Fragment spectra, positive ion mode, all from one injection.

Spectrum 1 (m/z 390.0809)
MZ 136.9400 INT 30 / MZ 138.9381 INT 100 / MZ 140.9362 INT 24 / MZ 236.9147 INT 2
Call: Reads as inorganic or metal-containing ion. Confidence 0.65.

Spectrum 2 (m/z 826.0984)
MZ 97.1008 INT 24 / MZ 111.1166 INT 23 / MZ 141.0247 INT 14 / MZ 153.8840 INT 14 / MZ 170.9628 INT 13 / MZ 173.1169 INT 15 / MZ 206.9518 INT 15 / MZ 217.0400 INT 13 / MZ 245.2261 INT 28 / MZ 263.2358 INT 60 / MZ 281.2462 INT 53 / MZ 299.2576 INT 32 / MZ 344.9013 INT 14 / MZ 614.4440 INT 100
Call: Fragments with one fitting formula: 111.1166 C8H15+, 97.1008 C7H13+.

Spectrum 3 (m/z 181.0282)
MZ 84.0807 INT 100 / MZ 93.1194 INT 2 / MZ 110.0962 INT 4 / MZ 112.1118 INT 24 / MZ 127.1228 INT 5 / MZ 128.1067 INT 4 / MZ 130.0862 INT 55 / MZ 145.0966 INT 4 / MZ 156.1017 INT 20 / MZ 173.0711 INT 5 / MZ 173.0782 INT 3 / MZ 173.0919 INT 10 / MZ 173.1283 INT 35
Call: No annotation.

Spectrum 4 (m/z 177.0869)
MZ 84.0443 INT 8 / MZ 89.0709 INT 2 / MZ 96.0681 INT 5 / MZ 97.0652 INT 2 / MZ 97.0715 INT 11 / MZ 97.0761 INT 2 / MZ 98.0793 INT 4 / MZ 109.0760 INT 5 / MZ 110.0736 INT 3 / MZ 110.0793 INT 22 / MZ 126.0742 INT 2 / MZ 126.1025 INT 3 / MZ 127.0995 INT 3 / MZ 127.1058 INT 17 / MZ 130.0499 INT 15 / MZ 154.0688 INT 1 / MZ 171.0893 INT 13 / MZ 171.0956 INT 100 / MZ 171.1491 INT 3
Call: Fragments with one fitting formula: 130.0499 C5H8NO3+, 84.0443 C4H6NO+.

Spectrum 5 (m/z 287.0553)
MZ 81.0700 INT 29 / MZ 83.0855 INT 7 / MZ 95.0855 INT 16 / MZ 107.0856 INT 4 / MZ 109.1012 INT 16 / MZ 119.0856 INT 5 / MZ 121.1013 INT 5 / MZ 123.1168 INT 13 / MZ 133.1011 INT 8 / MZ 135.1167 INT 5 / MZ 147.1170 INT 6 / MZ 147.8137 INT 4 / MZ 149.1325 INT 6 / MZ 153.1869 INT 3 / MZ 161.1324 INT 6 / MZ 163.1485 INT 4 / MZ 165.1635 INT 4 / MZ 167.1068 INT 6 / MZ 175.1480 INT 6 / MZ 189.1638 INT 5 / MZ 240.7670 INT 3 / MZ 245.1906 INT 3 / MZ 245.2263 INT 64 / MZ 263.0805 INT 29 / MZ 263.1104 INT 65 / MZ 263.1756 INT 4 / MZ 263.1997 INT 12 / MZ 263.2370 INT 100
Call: Fragments with one fitting formula: 83.0855 C6H11+, 81.0700 C6H9+.

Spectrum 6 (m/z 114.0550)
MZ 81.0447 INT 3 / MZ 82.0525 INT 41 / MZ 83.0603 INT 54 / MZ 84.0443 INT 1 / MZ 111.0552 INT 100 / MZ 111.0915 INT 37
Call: Ion formula probably C5H8NO2+. Some main peaks are unassigned, so the spectrum may be mixed.

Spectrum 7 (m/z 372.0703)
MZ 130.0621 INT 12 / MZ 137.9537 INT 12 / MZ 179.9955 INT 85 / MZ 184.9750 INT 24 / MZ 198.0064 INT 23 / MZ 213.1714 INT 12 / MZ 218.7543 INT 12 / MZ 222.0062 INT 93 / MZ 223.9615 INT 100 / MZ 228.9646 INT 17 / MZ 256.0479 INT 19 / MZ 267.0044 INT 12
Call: Unassigned.

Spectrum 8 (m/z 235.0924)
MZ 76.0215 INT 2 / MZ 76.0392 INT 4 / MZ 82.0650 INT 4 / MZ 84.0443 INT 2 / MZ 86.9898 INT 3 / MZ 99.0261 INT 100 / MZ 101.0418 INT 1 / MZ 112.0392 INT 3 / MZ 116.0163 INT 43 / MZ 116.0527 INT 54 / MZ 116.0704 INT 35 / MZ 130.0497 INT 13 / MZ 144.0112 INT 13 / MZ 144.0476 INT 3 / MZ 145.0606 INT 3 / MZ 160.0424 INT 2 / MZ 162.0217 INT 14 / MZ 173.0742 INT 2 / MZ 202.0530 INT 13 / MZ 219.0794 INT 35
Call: Fragments with one fitting formula: 130.0497 C5H8NO3+, 116.0704 C5H10NO2+.

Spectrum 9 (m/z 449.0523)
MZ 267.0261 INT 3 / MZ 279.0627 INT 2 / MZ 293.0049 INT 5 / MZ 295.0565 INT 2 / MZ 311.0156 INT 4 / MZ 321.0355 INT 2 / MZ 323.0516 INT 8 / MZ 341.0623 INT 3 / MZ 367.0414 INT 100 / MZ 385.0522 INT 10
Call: Candidate ion formulas, none certain: C18H18NaO10S+ 0.29.

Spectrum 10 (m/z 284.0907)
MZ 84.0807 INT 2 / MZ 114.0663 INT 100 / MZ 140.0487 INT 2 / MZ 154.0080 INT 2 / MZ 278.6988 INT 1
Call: Tentatively Fenobam, CN1CC(=O)N=C1NC(=O)Nc1cccc(Cl)c1 or a related isomer (C11H11ClN4O2, [M+NH4]+). Likely class: Benzene and substituted derivatives. Confidence 0.64.
Peak formulas, by exact mass: m/z 114.0663 C4H8N3O+
Structure candidates for C11H11ClN4O2 [M+NH4]+, most likely first: Fenobam, CN1CC(=O)N=C1NC(=O)Nc1cccc(Cl)c1 0.32; something else 0.68

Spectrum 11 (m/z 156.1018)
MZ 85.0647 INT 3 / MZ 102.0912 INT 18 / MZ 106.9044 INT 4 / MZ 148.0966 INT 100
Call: Likely formula C8H13NO2 ([M+H]+, ion C8H14NO2+). Some main peaks are unassigned, so the spectrum may be mixed.

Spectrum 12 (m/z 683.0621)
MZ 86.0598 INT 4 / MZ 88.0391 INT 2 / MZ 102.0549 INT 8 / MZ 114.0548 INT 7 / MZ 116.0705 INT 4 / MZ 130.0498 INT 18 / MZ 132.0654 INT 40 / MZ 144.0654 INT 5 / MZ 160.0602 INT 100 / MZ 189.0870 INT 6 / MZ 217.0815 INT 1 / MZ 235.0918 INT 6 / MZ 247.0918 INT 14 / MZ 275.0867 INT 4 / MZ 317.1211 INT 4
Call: Candidate ion formulas, none certain: C29H19N2O18+ 0.09. Fragments with one fitting formula: 132.0654 C5H10NO3+, 130.0498 C5H8NO3+, 114.0548 C5H8NO2+, 102.0549 C4H8NO2+.

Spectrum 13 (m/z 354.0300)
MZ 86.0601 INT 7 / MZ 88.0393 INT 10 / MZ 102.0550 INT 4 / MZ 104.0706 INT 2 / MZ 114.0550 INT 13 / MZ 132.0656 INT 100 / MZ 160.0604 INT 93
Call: Candidate ion formulas, none certain: C10H12NO13+ 0.85. If C10H12NO13+: peaks explained: 160.0604 C6H10NO4+, 114.0550 C5H8NO2+, 88.0393 C3H6NO2+, 86.0601 C4H8NO+.

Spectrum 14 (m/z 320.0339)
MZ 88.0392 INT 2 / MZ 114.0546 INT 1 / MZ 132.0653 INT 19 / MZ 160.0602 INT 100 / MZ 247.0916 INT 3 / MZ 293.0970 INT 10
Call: Candidate ion formulas, none certain: C13H10N3O5S+ 0.47.

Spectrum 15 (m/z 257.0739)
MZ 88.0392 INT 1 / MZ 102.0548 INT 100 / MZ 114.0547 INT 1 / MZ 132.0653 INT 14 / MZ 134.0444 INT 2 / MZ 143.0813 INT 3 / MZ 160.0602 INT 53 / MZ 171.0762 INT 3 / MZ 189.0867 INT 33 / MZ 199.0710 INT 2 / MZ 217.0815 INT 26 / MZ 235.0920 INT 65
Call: Likely Ethylenediaminetriacetic acid, O=C(O)CNCCN(CC(=O)O)CC(=O)O (C8H14N2O6, [M+Na]+). Confidence 0.72.
Peak formulas, by exact mass: m/z 217.0815 C8H13N2O5+ (loss of HNaO); m/z 189.0867 C7H13N2O4+ (loss of CHNaO2); m/z 160.0602 C6H10NO4+ from *CCN(CC(=O)O)CC(=O)O; m/z 132.0653 C5H10NO3+; m/z 102.0548 C4H8NO2+ from *CCNCC(=O)O
Structure candidates for C8H14N2O6 [M+Na]+, most likely first: Ethylenediaminetriacetic acid, O=C(O)CNCCN(CC(=O)O)CC(=O)O 0.72; something else 0.28
